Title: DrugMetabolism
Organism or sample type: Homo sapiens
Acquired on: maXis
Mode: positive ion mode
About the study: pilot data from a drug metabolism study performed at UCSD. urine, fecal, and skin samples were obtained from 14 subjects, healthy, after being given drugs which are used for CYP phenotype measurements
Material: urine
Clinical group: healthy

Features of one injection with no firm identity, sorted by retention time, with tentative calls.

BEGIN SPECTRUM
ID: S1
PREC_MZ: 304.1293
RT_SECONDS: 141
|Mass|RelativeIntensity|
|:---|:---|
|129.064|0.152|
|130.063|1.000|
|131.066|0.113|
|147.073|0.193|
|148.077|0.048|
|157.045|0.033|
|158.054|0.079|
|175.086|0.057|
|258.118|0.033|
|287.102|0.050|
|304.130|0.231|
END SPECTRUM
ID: Tentatively indol-3-ylacetylglutamine, NC(=O)CCC(NC(=O)Cc1c[nH]c2ccccc12)C(=O)O (C15H17N3O4, [M+H]+). Likely class: Carboxylic acids and derivatives. Confidence 0.64.
Ranked candidates for C15H17N3O4 [M+H]+: indol-3-ylacetylglutamine, NC(=O)CCC(NC(=O)Cc1c[nH]c2ccccc12)C(=O)O, p=0.64 | NC(=O)CCC(NC(=O)Cc1cc2ccccc2[nH]1)C(=O)O, p=0.05 | not listed, p=0.31
Peak formulas, by exact mass: m/z 304.130 precursor | m/z 287.102 C15H15N2O4+ (NH3 lost) | m/z 175.086 C10H11N2O+ | m/z 158.054 C5H8N3O3+ | m/z 130.063 C9H8N+ | m/z 129.064 C5H9N2O2+

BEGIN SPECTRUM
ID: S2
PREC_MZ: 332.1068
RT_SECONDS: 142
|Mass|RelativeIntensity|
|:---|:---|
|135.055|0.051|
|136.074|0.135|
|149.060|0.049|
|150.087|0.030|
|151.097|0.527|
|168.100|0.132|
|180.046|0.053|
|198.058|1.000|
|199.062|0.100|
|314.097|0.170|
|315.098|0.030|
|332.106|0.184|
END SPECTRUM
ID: [M+H]+ of C16H17N3O3S, probably COc1c(C)cnc(CS(=O)c2nc3ccc(O)cc3[nH]2)c1C. Confidence 0.74.
Ranked candidates for C16H17N3O3S [M+H]+: COc1c(C)cnc(CS(=O)c2nc3ccc(O)cc3[nH]2)c1C, p=0.74 | COc1c(C)cnc(CS(=O)c2nc3c([nH]2)C=CCC3=O)c1C, p=0.03 | not listed, p=0.23
Peak formulas, by exact mass: m/z 332.106 precursor | m/z 314.097 C16H16N3O2S+ (H2O lost) | m/z 198.058 C9H12NO2S+ from *S(=O)Cc1ncc(C)c(OC)c1C | m/z 180.046 C9H10NOS+ | m/z 168.100 C9H14NO2+ | m/z 149.060 C9H9O2+ | m/z 136.074 C8H10NO+ from *c1ncc(C)c(OC)c1C | m/z 135.055 C7H7N2O+ from *c1nc2ccc(O)cc2[nH]1

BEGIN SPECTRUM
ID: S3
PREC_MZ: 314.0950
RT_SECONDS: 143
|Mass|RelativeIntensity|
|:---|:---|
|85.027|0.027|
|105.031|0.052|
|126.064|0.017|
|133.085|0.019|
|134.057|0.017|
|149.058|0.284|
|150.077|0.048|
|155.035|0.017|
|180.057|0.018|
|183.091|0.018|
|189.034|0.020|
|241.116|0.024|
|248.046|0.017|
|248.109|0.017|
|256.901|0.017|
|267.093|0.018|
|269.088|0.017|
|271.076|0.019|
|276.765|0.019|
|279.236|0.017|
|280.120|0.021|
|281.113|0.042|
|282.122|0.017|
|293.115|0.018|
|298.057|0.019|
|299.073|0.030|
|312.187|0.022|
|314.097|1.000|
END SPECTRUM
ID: Tentative composition C16H16N3O2S+. Another ion of the same compound would help confirm this. Confidence 0.62.
Peak formulas, by exact mass: m/z 314.097 precursor | m/z 282.122 C16H16N3O2+ (S lost) | m/z 248.046 C11H10N3O2S+ (C5H6 lost) | m/z 183.091 C12H11N2+ | m/z 180.057 C8H10N3S+ | m/z 149.058 C9H9O2+ | m/z 126.064 C5H8N3O+

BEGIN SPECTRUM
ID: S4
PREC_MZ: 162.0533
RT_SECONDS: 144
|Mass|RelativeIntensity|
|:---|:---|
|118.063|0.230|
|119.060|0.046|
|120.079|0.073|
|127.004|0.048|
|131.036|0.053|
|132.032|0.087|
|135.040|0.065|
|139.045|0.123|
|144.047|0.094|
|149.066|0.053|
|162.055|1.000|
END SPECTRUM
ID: Composition C9H8NO2+; not identified further. A better scan would help confirm this.

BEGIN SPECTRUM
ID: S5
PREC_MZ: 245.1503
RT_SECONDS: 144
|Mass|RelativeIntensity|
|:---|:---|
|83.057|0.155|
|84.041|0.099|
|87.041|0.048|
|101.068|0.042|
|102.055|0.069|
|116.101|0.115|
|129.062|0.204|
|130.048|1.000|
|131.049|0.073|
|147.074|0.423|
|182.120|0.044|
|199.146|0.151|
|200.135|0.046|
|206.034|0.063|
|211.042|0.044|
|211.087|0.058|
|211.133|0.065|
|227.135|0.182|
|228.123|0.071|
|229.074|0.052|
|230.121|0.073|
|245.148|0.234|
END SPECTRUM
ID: Likely hexanoylglutamine, CCCCCC(=O)NC(CCC(N)=O)C(=O)O or a close isomer (C11H20N2O4, [M+H]+).

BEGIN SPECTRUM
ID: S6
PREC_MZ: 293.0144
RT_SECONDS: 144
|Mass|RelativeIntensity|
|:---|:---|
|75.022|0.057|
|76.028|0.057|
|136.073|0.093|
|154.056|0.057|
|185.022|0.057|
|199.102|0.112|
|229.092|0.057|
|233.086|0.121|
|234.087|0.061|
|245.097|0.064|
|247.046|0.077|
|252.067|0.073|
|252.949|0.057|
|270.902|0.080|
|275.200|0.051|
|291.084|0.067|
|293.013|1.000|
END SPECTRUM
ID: Composition C9H10N4NaO2S2+; not identified further. Another ion of the same compound would help confirm this.

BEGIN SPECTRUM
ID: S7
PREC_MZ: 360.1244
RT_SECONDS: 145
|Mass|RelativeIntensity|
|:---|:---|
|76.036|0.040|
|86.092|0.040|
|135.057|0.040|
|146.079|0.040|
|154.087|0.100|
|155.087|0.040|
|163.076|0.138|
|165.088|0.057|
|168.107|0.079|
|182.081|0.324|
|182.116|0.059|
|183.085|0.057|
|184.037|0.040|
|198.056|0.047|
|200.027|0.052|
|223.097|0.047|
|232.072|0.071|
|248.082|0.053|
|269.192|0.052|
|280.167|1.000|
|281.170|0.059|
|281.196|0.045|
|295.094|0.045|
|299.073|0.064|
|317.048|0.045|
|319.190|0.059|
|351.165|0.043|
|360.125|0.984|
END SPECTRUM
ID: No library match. Formula candidates: C19H22NO4S+, score 0.27. Losses from the precursor: SO3 to 280.167. By mass alone: 154.087 C8H12NO2+.

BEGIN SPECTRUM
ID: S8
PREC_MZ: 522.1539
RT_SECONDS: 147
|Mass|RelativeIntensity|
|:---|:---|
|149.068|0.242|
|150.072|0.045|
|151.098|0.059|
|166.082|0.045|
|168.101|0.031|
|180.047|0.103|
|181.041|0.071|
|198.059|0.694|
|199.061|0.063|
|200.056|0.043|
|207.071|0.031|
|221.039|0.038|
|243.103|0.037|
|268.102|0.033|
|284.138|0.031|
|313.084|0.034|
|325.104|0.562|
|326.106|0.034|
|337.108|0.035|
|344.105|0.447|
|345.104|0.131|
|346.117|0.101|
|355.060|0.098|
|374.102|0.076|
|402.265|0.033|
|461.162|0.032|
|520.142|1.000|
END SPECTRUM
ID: Tentative composition C23H28N3O9S+. A better scan would help confirm this. Confidence 0.69.
Peak formulas, by exact mass: m/z 198.059 C5H12NO7+ | m/z 181.041 C8H9N2OS+ | m/z 180.047 C9H10NOS+ | m/z 166.082 C4H12N3O4+

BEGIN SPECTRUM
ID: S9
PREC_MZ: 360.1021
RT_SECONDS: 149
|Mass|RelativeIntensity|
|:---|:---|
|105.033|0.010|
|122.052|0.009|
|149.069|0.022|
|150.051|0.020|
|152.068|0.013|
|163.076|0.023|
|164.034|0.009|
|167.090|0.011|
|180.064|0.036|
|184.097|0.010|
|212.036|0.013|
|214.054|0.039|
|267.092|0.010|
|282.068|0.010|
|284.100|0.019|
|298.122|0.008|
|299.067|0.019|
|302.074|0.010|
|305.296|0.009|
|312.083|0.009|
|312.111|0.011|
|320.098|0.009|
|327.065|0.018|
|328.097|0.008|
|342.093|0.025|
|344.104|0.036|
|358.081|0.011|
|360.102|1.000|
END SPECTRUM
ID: Tentatively Omeprazole sulfide 5-carboxylic acid, COc1ccc2nc(SCc3ncc(C(=O)O)c(OC)c3C)[nH]c2c1 (C17H17N3O4S, [M+H]+). A better scan would help confirm this. Confidence 0.69.
Ranked candidates for C17H17N3O4S [M+H]+: Omeprazole sulfide 5-carboxylic acid, COc1ccc2nc(SCc3ncc(C(=O)O)c(OC)c3C)[nH]c2c1, p=0.69 | not listed, p=0.31
Peak formulas, by exact mass: m/z 360.102 precursor | m/z 284.100 C15H14N3O3+ (C2H4OS lost) | m/z 282.068 C15H12N3OS+ (C2H6O3 lost) | m/z 267.092 C16H15N2S+ (CH3NO4 lost) | m/z 212.036 C9H10NO3S+ | m/z 180.064 C9H10NO3+ | m/z 164.034 C8H6NO3+ | m/z 150.051 C3H8N3O4+ | m/z 149.069 C8H9N2O+ | m/z 105.033 C7H5O+

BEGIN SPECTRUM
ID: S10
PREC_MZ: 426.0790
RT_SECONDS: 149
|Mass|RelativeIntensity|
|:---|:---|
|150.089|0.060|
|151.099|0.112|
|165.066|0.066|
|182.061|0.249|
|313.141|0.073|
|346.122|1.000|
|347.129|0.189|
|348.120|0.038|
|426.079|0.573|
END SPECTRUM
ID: C17H20N3O6S2+; most likely C17H19N3O6S2 as [M+H]+. No structure assigned. A better scan would help confirm this. Confidence 0.74.
Peak formulas, by exact mass: m/z 426.079 precursor | m/z 346.122 C17H20N3O3S+ (SO3 lost) | m/z 182.061 C9H12NOS+ | m/z 165.066 C8H9N2O2+ | m/z 150.089 C9H12NO+

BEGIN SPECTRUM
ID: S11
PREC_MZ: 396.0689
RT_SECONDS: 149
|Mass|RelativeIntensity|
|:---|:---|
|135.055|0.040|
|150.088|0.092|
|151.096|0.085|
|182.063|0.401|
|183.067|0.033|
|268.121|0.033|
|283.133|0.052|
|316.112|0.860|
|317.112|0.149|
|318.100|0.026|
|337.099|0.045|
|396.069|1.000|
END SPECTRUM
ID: C16H18N3O5S2+; most likely C16H17N3O5S2 as [M+H]+. No structure assigned. Confidence 0.82.
Ranked candidates for C16H17N3O5S2 [M+H]+: COc1c(C)cnc(CSc2nc3ccc(OS(=O)(=O)O)cc3[nH]2)c1C (in silico), p=0.18 | not listed, p=0.82
Peak formulas, by exact mass: m/z 396.069 precursor | m/z 317.112 C16H17N2O5+ (HNS2 lost) | m/z 316.112 C16H18N3O2S+ (SO3 lost) | m/z 182.063 C9H12NOS+ | m/z 135.055 C7H7N2O+

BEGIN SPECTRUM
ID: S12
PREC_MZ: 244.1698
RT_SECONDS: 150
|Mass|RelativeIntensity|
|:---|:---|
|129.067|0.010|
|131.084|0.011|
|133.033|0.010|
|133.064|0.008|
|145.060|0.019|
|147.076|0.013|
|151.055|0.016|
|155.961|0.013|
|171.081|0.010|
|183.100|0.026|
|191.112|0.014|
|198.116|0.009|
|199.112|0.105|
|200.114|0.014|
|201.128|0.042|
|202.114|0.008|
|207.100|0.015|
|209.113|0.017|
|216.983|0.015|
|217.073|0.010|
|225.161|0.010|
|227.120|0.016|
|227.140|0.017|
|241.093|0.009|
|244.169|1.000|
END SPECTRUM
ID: Tentative composition C16H22NO+.

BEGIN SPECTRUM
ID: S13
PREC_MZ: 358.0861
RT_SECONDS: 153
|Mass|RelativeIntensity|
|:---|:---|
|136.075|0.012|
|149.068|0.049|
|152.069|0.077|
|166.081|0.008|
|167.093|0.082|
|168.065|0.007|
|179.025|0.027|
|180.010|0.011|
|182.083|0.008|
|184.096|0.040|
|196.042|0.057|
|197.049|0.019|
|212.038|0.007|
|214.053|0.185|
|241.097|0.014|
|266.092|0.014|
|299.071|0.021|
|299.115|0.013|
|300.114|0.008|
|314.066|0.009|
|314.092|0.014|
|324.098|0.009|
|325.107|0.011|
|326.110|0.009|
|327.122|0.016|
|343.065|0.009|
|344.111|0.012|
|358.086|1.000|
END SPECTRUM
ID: Tentative composition C17H16N3O4S+. Confidence 0.66.
Peak formulas, by exact mass: m/z 358.086 precursor | m/z 326.110 C17H16N3O4+ (S lost) | m/z 324.098 C17H14N3O4+ (H2S lost) | m/z 314.092 C16H16N3O2S+ (CO2 lost) | m/z 241.097 C14H13N2O2+ | m/z 214.053 C9H12NO3S+ | m/z 196.042 C9H10NO2S+ | m/z 180.010 C8H6NO2S+ | m/z 179.025 C8H7N2OS+ | m/z 152.069 C8H10NO2+ | m/z 149.068 C8H9N2O+ | m/z 136.075 C8H10NO+

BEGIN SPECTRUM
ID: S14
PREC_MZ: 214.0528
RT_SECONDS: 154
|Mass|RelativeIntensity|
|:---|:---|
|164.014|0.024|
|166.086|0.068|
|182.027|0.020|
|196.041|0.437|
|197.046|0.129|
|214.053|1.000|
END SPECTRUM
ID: Tentative composition C9H12NO3S+. A better scan would help confirm this. Confidence 0.73.
Peak formulas, by exact mass: m/z 214.053 precursor | m/z 196.041 C9H10NO2S+ (H2O lost) | m/z 182.027 C8H8NO2S+ (CH4O lost) | m/z 166.086 C9H12NO2+ (OS lost) | m/z 164.014 C8H6NOS+ (CH6O2 lost)

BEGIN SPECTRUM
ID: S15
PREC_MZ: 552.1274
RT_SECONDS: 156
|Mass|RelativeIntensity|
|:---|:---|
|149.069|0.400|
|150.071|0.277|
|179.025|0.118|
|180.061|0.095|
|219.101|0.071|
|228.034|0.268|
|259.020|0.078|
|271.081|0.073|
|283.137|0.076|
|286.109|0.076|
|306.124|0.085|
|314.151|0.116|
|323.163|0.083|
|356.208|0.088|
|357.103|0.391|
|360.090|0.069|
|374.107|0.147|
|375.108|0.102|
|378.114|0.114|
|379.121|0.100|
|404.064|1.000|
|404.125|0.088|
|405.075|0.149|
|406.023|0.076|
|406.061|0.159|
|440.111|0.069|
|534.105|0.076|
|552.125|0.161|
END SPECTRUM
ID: Tentative composition C23H26N3O11S+. Confidence 0.56.
Peak formulas, by exact mass: m/z 552.125 precursor | m/z 323.163 C21H23O3+ | m/z 228.034 C5H10NO9+ | m/z 219.101 C13H15O3+ | m/z 180.061 C4H10N3O5+ | m/z 149.069 C8H9N2O+

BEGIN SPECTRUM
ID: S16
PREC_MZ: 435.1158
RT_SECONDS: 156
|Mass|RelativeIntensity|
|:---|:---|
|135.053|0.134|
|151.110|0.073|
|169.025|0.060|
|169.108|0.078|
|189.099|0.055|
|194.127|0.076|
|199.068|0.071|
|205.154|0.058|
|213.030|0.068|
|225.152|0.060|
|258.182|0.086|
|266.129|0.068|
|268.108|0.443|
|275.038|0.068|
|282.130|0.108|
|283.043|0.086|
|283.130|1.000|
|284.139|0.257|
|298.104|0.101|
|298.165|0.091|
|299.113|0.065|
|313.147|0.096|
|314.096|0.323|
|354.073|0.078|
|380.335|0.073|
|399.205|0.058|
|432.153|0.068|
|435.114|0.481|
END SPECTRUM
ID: Tentative composition C19H23N4O4S2+. Confidence 0.56.
Ranked candidates for C19H22N4O4S2 [M+H]+: COc1ccc2nc(-n3cc(C)c(=O)c(C)c3CSSCC(N)C(=O)O)[nH]c2c1, p=0.40 | not listed, p=0.60
Peak formulas, by exact mass: m/z 435.114 precursor | m/z 313.147 C17H21N4S+ | m/z 282.130 C18H20NS+ | m/z 194.127 C10H16N3O+ | m/z 189.099 C11H13N2O+ | m/z 169.025 C3H9N2O4S+ | m/z 151.110 C10H15O+ | m/z 135.053 C7H7N2O+

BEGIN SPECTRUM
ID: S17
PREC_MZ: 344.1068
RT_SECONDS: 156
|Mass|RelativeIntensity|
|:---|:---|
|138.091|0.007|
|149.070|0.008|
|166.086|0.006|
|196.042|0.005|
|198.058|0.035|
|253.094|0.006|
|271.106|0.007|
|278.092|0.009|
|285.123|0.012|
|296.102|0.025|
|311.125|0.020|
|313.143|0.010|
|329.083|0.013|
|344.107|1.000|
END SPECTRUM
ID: Tentative composition C17H18N3O3S+. Confidence 0.57.
Peak formulas, by exact mass: m/z 344.107 precursor | m/z 296.102 C16H14N3O3+ (CH4S lost) | m/z 285.123 C16H17N2O3+ (CHNS lost) | m/z 271.106 C15H15N2O3+ (C2H3NS lost) | m/z 253.094 C15H13N2O2+ (C2H5NOS lost) | m/z 198.058 C9H12NO2S+ | m/z 196.042 C9H10NO2S+ | m/z 166.086 C9H12NO2+ | m/z 149.070 C8H9N2O+ | m/z 138.091 C8H12NO+

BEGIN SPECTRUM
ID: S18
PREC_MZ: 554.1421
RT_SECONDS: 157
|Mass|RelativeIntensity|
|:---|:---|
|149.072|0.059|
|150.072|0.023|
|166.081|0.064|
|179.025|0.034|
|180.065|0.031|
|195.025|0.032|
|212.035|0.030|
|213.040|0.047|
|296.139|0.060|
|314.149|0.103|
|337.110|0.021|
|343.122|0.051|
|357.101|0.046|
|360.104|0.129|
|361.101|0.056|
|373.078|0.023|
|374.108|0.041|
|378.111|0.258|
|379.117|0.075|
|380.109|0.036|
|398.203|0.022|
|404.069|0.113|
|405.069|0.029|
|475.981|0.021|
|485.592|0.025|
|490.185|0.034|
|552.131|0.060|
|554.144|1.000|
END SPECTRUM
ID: C23H28N3O11S+; most likely C23H27N3O11S as [M+H]+. No structure assigned. A better scan would help confirm this. Confidence 0.71.
Peak formulas, by exact mass: m/z 554.144 precursor | m/z 213.040 C6H13O6S+ | m/z 212.035 C9H10NO3S+ | m/z 180.065 C9H10NO3+ | m/z 179.025 C8H7N2OS+ | m/z 166.081 C4H12N3O4+ | m/z 149.072 C5H13N2OS+

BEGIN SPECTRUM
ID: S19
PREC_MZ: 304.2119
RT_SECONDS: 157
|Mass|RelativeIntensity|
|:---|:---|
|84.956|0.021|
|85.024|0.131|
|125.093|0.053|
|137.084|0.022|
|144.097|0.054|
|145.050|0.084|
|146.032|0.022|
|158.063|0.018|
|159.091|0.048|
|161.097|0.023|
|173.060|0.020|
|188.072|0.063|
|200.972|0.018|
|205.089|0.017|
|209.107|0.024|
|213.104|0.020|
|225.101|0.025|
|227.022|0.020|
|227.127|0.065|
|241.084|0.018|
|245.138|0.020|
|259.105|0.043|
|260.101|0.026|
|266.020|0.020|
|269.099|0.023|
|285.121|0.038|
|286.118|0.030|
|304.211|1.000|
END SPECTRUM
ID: Composition C15H30NO5+; not identified further. A better scan would help confirm this.
